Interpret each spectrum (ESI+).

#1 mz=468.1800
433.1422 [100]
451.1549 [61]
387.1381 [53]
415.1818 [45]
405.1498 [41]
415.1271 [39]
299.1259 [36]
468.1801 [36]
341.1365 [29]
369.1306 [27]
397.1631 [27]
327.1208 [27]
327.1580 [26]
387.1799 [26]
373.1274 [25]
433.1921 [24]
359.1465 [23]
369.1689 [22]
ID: Likely metal adduct ion. Retention 311 s.

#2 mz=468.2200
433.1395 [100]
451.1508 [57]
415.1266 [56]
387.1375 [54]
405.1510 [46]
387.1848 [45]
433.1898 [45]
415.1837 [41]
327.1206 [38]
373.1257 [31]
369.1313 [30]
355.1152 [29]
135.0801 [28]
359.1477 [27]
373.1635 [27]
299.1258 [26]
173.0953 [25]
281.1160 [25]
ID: Tentative composition C23H34NO9+. Retention 312 s.

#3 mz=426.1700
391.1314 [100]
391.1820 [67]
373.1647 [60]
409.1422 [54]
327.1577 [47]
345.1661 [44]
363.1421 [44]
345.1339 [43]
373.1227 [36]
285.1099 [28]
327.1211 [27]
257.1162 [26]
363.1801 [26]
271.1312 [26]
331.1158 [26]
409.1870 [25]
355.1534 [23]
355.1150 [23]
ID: Unknown. Retention 315 s.

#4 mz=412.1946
377.1603 [100]
359.1475 [68] C20H23O6+ (loss of 2 H2O + NH3)
331.1531 [57] C19H23O5+ (loss of CH7NO3)
377.1162 [51]
395.1735 [51]
349.1634 [47] C19H25O6+ (loss of CH5NO2)
313.1415 [32] C19H21O4+ (loss of CH9NO4)
395.1220 [32]
349.1259 [31] C18H21O7+ (loss of C2H9NO)
317.1366 [30] C18H21O5+ (loss of C2H9NO3)
331.1150 [28] C18H19O6+ (loss of C2H11NO2)
359.1097 [27]
271.1311 [26] C17H19O3+ (loss of C3H11NO5)
285.1474 [25] C18H21O3+ (loss of C2H9NO5)
341.1365 [24] C20H21O5+ (loss of H9NO3)
303.1204 [23] C17H19O5+ (loss of C3H11NO3)
289.1424 [21] C17H21O4+ (loss of C3H9NO4)
359.1848 [20]
ID: Ion C20H30NO8+, likely [M+NH4]+ of C20H26O8; structure open. Retention 315 s.

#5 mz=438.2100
403.1305 [100]
403.1746 [77] C22H27O7+ (loss of H2O + NH3)
421.1852 [72] C22H29O8+ (loss of NH3)
385.1667 [58]
357.1672 [56] C21H25O5+ (loss of CH7NO3)
421.1349 [56]
357.1342 [50]
385.1204 [47]
375.1398 [46]
343.1161 [33] C19H19O6+ (loss of C3H13NO2)
343.1527 [33] C20H23O5+ (loss of C2H9NO3)
297.1103 [33]
339.1576 [32] C21H23O4+ (loss of CH9NO4)
269.1149 [32]
315.1213 [29]
375.1802 [29] C21H27O6+ (loss of CH5NO2)
329.1375 [27] C19H21O5+ (loss of C3H11NO3)
177.0905 [27] C11H13O2+
ID: Ion C22H32NO8+, likely [M+NH4]+ of C22H28O8; structure open. Retention 316 s.

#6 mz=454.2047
419.1737 [100]
401.1598 [67]
373.1632 [61] C21H25O6+ (loss of CH7NO3)
437.1868 [46]
419.1275 [39]
355.1520 [35] C21H23O5+ (loss of CH9NO4)
313.1417 [34] C19H21O4+ (loss of C3H11NO5)
341.1373 [32] C20H21O5+ (loss of C2H11NO4)
391.1794 [31]
437.1370 [30]
391.1320 [30]
271.1311 [27] C17H19O3+ (loss of C5H13NO6)
299.1261 [27]
383.1461 [27] C22H23O6+ (loss of H9NO3)
327.1576 [27] C20H23O4+ (loss of C2H9NO5)
401.1183 [27]
359.1102 [26] C19H19O7+ (loss of C3H13NO2)
345.1325 [25] C19H21O6+ (loss of C3H11NO3)
ID: Ion C22H32NO9+, likely [M+NH4]+ of C22H28O9; structure open. Likely class: Prenol lipids. Retention 317 s.

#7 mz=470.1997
435.1650 [100] C22H27O9+ (loss of H2O + NH3)
417.1472 [77]
389.1585 [61] C21H25O7+ (loss of CH7NO3)
371.1471 [52] C21H23O6+ (loss of CH9NO4)
407.1732 [48]
375.1424 [46] C20H23O7+ (loss of C2H9NO3)
283.1307 [33]
417.1934 [32]
357.1319 [32] C20H21O6+ (loss of C2H11NO4)
453.1764 [31]
311.1253 [29] C19H19O4+ (loss of C3H13NO6)
329.1362 [28] C19H21O5+ (loss of C3H11NO5)
301.1416 [28] C18H21O4+ (loss of C4H11NO6)
315.1200 [26]
109.0641 [25] C7H9O+
173.0955 [24] C12H13O+
255.1365 [24] C17H19O2+
287.1264 [24] C17H19O4+ (loss of C5H13NO6)
ID: Ion C22H32NO10+, likely [M+NH4]+ of C22H28O10; structure open. Retention 317 s.

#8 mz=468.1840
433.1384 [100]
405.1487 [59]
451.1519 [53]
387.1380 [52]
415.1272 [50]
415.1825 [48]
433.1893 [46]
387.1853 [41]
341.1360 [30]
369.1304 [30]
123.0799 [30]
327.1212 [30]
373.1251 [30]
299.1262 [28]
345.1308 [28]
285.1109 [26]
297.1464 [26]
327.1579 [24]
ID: Likely metal adduct ion. Retention 318 s.

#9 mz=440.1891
405.1508 [100]
387.1388 [66]
359.1476 [54] C20H23O6+ (loss of CH7NO3)
423.1633 [50] C21H27O9+ (loss of NH3)
377.1592 [48] C20H25O7+ (loss of CH5NO2)
387.1880 [38] C18H29NO8+•
299.1260 [33] C18H19O4+ (loss of C3H11NO5)
405.1920 [29]
341.1368 [26] C20H21O5+ (loss of CH9NO4)
341.1743 [25]
345.1310 [24] C19H21O6+ (loss of C2H9NO3)
313.1413 [24] C19H21O4+ (loss of C2H9NO5)
373.1262 [23] C20H21O7+ (loss of CH9NO2)
271.1314 [23] C17H19O3+ (loss of C4H11NO6)
317.1360 [22] C18H21O5+ (loss of C3H9NO4)
229.1214 [22] C15H17O2+
285.1109 [22]
331.1519 [21] C19H23O5+ (loss of C2H7NO4)
ID: Composition C21H30NO9+; not identified further. Retention 322 s.

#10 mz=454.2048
419.1727 [100]
401.1570 [82] C22H25O7+ (loss of 2 H2O + NH3)
373.1641 [61] C21H25O6+ (loss of CH7NO3)
419.1281 [56]
437.1895 [49]
391.1777 [48]
359.1476 [41] C20H23O6+ (loss of C2H9NO3)
355.1527 [39] C21H23O5+ (loss of CH9NO4)
437.1361 [36]
383.1462 [36] C22H23O6+ (loss of H9NO3)
299.1255 [34]
454.2025 [32] C22H32NO9+ (precursor)
313.1408 [30]
177.0900 [29] C11H13O2+
341.1371 [29] C20H21O5+ (loss of C2H11NO4)
331.1155 [28]
151.0748 [28] C9H11O2+
373.1251 [28]
ID: Ion C22H32NO9+, likely [M+NH4]+ of C22H28O9; structure open. Likely class: Prenol lipids. Retention 323 s.

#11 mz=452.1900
417.1475 [100]
435.1591 [68]
371.1461 [48] C21H23O6+ (loss of CH7NO3)
417.1917 [42]
399.1382 [41]
389.1579 [38] C21H25O7+ (loss of CH5NO2)
399.1883 [32] C19H29NO8+•
325.1416 [30] C20H21O4+ (loss of C2H9NO5)
452.1865 [29] C22H30NO9+ (precursor)
283.1312 [27] C18H19O3+ (loss of C4H11NO6)
371.1847 [26]
189.0904 [24] C12H13O2+
297.1466 [24] C19H21O3+ (loss of C3H9NO6)
357.1325 [23] C20H21O6+ (loss of C2H9NO3)
329.1368 [23] C19H21O5+ (loss of C3H9NO4)
311.1621 [22] C20H23O3+ (loss of C2H7NO6)
353.1734 [22]
353.1361 [22] C21H21O5+ (loss of CH9NO4)
ID: Composition C22H30NO9+; not identified further. Retention 324 s.

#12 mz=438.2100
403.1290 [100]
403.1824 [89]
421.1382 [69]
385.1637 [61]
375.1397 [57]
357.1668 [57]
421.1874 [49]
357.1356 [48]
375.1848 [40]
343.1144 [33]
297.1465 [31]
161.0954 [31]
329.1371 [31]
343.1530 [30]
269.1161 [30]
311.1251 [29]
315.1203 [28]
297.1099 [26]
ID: Ion C22H32NO8+, likely [M+NH4]+ of C22H28O8; structure open. Retention 326 s.

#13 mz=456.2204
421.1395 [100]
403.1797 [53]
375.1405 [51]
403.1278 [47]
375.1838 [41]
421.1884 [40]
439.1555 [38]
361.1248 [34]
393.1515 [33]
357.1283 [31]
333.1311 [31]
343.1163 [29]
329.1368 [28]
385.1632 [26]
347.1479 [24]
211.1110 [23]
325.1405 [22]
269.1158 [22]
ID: Ion C22H34NO9+, likely [M+NH4]+ of C22H30O9; structure open. Retention 329 s.

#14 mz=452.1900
417.1482 [100]
435.1616 [53] C22H27O9+ (loss of NH3)
389.1574 [52] C21H25O7+ (loss of CH5NO2)
399.1364 [46]
417.1923 [35]
452.1883 [33] C22H30NO9+ (precursor)
371.1468 [32] C21H23O6+ (loss of CH7NO3)
325.1417 [30] C20H21O4+ (loss of C2H9NO5)
353.1362 [30] C21H21O5+ (loss of CH9NO4)
399.1800 [29]
343.1526 [27] C20H23O5+ (loss of C2H7NO4)
371.1844 [25]
357.1316 [24] C20H21O6+ (loss of C2H9NO3)
269.1159 [22] C17H17O3+ (loss of C5H13NO6)
255.1358 [22]
311.1263 [22] C19H19O4+ (loss of C3H11NO5)
201.0906 [21] C13H13O2+
375.1416 [20] C20H23O7+ (loss of C2H7NO2)
ID: Ion C22H30NO9+, likely [M+NH4]+ of C22H26O9; structure open. Retention 330 s.

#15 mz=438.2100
403.1799 [100]
403.1265 [78]
421.1385 [70]
385.1657 [66]
357.1696 [54] C21H25O5+ (loss of CH7NO3)
375.1385 [52]
385.1187 [47]
421.1867 [47]
357.1293 [44]
297.1465 [34] C19H21O3+ (loss of C3H11NO5)
375.1801 [33] C21H27O6+ (loss of CH5NO2)
329.1358 [33] C19H21O5+ (loss of C3H11NO3)
367.1516 [29] C22H23O5+ (loss of H9NO3)
325.1414 [27] C20H21O4+ (loss of C2H11NO4)
343.1162 [27] C19H19O6+ (loss of C3H13NO2)
361.1263 [26] C19H21O7+ (loss of C3H11NO)
339.1588 [26] C21H23O4+ (loss of CH9NO4)
269.1162 [25]
ID: Ion C22H32NO8+, likely [M+NH4]+ of C22H28O8; structure open. Retention 333 s.

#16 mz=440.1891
405.1478 [100]
423.1625 [70] C21H27O9+ (loss of NH3)
359.1469 [68] C20H23O6+ (loss of CH7NO3)
387.1382 [66]
377.1583 [55] C20H25O7+ (loss of CH5NO2)
405.1916 [49]
387.1854 [43]
341.1361 [39] C20H21O5+ (loss of CH9NO4)
313.1408 [38]
359.1846 [35]
215.1060 [34] C14H15O2+
327.1212 [33] C19H19O5+ (loss of C2H11NO4)
345.1320 [29] C19H21O6+ (loss of C2H9NO3)
317.1367 [29] C18H21O5+ (loss of C3H9NO4)
331.1527 [28] C19H23O5+ (loss of C2H7NO4)
391.1366 [28] C20H23O8+ (loss of CH7NO)
271.1304 [27]
369.1304 [26] C21H21O6+ (loss of H9NO3)
ID: Ion C21H30NO9+, likely [M+NH4]+ of C21H26O9; structure open. Retention 334 s.

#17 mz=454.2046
419.1715 [100]
401.1555 [67]
373.1633 [56] C21H25O6+ (loss of CH7NO3)
391.1748 [48] C21H27O7+ (loss of CH5NO2)
437.1837 [45]
419.1277 [34]
359.1472 [31] C20H23O6+ (loss of C2H9NO3)
313.1405 [29]
299.1256 [27]
355.1556 [27]
401.1968 [26]
295.1302 [23]
373.1243 [23]
109.0644 [22] C7H9O+
437.1357 [21]
173.0955 [21] C12H13O+
253.1217 [19]
285.1107 [19]
ID: Ion C22H32NO9+, likely [M+NH4]+ of C22H28O9; structure open. A better scan would help confirm this. Retention 335 s.

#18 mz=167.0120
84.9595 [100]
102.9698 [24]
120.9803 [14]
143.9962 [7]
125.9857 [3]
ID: Likely inorganic or metal-containing ion. Retention 336 s.

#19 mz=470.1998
435.1622 [100] C22H27O9+ (loss of H2O + NH3)
389.1583 [61] C21H25O7+ (loss of CH7NO3)
417.1456 [36]
375.1447 [32]
407.1728 [32]
417.1905 [30]
357.1316 [28] C20H21O6+ (loss of C2H11NO4)
453.1738 [28] C22H29O10+ (loss of NH3)
329.1370 [27] C19H21O5+ (loss of C3H11NO5)
227.1060 [25] C15H15O2+
371.1469 [24] C21H23O6+ (loss of CH9NO4)
287.1261 [23] C17H19O4+ (loss of C5H13NO6)
213.0907 [22] C14H13O2+
343.1541 [21] C20H23O5+ (loss of C2H9NO5)
255.0998 [21] C16H15O3+
177.0908 [21] C11H13O2+
393.1537 [21] C20H25O8+ (loss of C2H7NO2)
403.1373 [21] C21H23O8+ (loss of CH9NO2)
ID: Ion C22H32NO10+, likely [M+NH4]+ of C22H28O10; structure open. Retention 336 s.

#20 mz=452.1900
417.1486 [100]
435.1571 [75]
389.1578 [64] C21H25O7+ (loss of CH5NO2)
399.1379 [51]
371.1461 [48] C21H23O6+ (loss of CH7NO3)
399.1853 [42]
417.1923 [41]
371.1872 [36]
325.1412 [36] C20H21O4+ (loss of C2H9NO5)
353.1375 [34] C21H21O5+ (loss of CH9NO4)
311.1258 [34] C19H19O4+ (loss of C3H11NO5)
339.1201 [33] C20H19O5+ (loss of C2H11NO4)
357.1319 [33] C20H21O6+ (loss of C2H9NO3)
329.1367 [29] C19H21O5+ (loss of C3H9NO4)
269.1160 [25] C17H17O3+ (loss of C5H13NO6)
109.0645 [24] C7H9O+
311.1618 [23] C20H23O3+ (loss of C2H7NO6)
213.0898 [23] C14H13O2+
ID: Ion C22H30NO9+, likely [M+NH4]+ of C22H26O9; structure open. Retention 337 s.

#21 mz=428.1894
393.1508 [100]
347.1472 [65] C19H23O6+ (loss of CH7NO3)
375.1410 [57] C20H23O7+ (loss of 2 H2O + NH3)
365.1576 [50] C19H25O7+ (loss of CH5NO2)
375.1829 [44]
411.1634 [41] C20H27O9+ (loss of NH3)
287.1256 [37] C17H19O4+ (loss of C3H11NO5)
333.1326 [36] C18H21O6+ (loss of C2H9NO3)
329.1359 [34] C19H21O5+ (loss of CH9NO4)
315.1204 [32] C18H19O5+ (loss of C2H11NO4)
379.1368 [32] C19H23O8+ (loss of CH7NO)
259.1319 [29] C16H19O3+ (loss of C4H11NO6)
217.1221 [28] C14H17O2+
361.1271 [26] C19H21O7+ (loss of CH9NO2)
393.1908 [25]
269.1165 [24] C17H17O3+ (loss of C3H13NO6)
301.1427 [24] C18H21O4+ (loss of C2H9NO5)
273.1112 [24]
ID: Ion C20H30NO9+, likely [M+NH4]+ of C20H26O9; structure open. Retention 338 s.

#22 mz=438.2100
403.1802 [100]
403.1281 [78]
421.1933 [77]
385.1628 [72] C22H25O6+ (loss of 2 H2O + NH3)
357.1686 [64] C21H25O5+ (loss of CH7NO3)
375.1363 [52]
421.1438 [48]
343.1529 [47] C20H23O5+ (loss of C2H9NO3)
375.1823 [47]
357.1307 [47] C20H21O6+ (loss of C2H11NO2)
311.1621 [38] C20H23O3+ (loss of C2H9NO5)
329.1364 [36] C19H21O5+ (loss of C3H11NO3)
297.1469 [34] C19H21O3+ (loss of C3H11NO5)
367.1525 [32] C22H23O5+ (loss of H9NO3)
119.0851 [31] C9H11+
83.0491 [30] C5H7O+
311.1250 [29]
171.1165 [29] C13H15+
ID: Ion C22H32NO8+, likely [M+NH4]+ of C22H28O8; structure open. Retention 340 s.

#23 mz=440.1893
405.1479 [100]
359.1471 [58] C20H23O6+ (loss of CH7NO3)
405.1914 [49]
423.1597 [49]
387.1826 [46]
377.1580 [45] C20H25O7+ (loss of CH5NO2)
387.1368 [41]
345.1321 [30] C19H21O6+ (loss of C2H9NO3)
341.1739 [28]
317.1368 [28] C18H21O5+ (loss of C3H9NO4)
299.1266 [27] C18H19O4+ (loss of C3H11NO5)
359.1849 [27]
327.1212 [27] C19H19O5+ (loss of C2H11NO4)
440.1866 [24] C21H30NO9+ (precursor)
313.1421 [23] C19H21O4+ (loss of C2H9NO5)
363.1429 [22] C19H23O7+ (loss of C2H7NO2)
257.1157 [21] C16H17O3+ (loss of C5H13NO6)
391.1373 [21] C20H23O8+ (loss of CH7NO)
ID: Ion C21H30NO9+, likely [M+NH4]+ of C21H26O9; structure open. Retention 340 s.

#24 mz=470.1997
435.1589 [100]
389.1571 [64] C21H25O7+ (loss of CH7NO3)
417.1446 [49]
407.1678 [45] C21H27O8+ (loss of CH5NO2)
417.1904 [40]
453.1714 [36]
371.1470 [33] C21H23O6+ (loss of CH9NO4)
375.1426 [32] C20H23O7+ (loss of C2H9NO3)
357.1310 [31] C20H21O6+ (loss of C2H11NO4)
163.0745 [30] C10H11O2+
343.1156 [30] C19H19O6+ (loss of C3H13NO4)
189.0900 [30] C12H13O2+
343.1532 [29] C20H23O5+ (loss of C2H9NO5)
403.1360 [29] C21H23O8+ (loss of CH9NO2)
177.0901 [27] C11H13O2+
219.1007 [27] C13H15O3+
119.0851 [27] C9H11+
269.1159 [27]
ID: Ion C22H32NO10+, likely [M+NH4]+ of C22H28O10; structure open. Retention 341 s.

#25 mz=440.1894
405.1479 [100]
423.1588 [89]
377.1595 [68] C20H25O7+ (loss of CH5NO2)
359.1470 [65] C20H23O6+ (loss of CH7NO3)
405.1914 [64]
387.1821 [56]
387.1370 [50]
345.1321 [41] C19H21O6+ (loss of C2H9NO3)
359.1848 [40]
331.1526 [38] C19H23O5+ (loss of C2H7NO4)
369.1692 [33]
327.1569 [31] C20H23O4+ (loss of CH7NO5)
341.1361 [30] C20H21O5+ (loss of CH9NO4)
317.1371 [30] C18H21O5+ (loss of C3H9NO4)
299.1262 [29] C18H19O4+ (loss of C3H11NO5)
313.1423 [28] C19H21O4+ (loss of C2H9NO5)
341.1737 [28]
231.1012 [27] C14H15O3+
ID: Ion C21H30NO9+, likely [M+NH4]+ of C21H26O9; structure open. Retention 347 s.

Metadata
Source given for the study: environmental samples
Acquired on: Q Exactive
Material: soil dissolved organic matter
Setting: Amazon rain-forest soil
Method: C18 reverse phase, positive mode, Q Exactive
Extract: solid phase extraction (PPL), methanol
Data set: Soil DOM
